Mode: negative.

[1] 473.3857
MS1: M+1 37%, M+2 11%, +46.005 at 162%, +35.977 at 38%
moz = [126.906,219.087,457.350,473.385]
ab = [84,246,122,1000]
assignment = ["","C9H15O6-","","precursor"]
Best ion formula, uncertain: C27H53O6-. This scan alone may not settle the call. RT = 10.3 min

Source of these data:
Organism: Asparagopsis taxiformis
Mass spectrometer: Bruker timsTOF
Study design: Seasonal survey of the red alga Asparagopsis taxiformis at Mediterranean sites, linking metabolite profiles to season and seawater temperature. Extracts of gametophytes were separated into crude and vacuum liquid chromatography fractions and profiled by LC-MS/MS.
Material: gametophyte thalli
Time: Winter
Sampling year: 2022
This injection: site: Shikmona; chromatography: Reversed phase; Phenomenex Kinetex C18 (50 x 2.1mm,1.7um)
Data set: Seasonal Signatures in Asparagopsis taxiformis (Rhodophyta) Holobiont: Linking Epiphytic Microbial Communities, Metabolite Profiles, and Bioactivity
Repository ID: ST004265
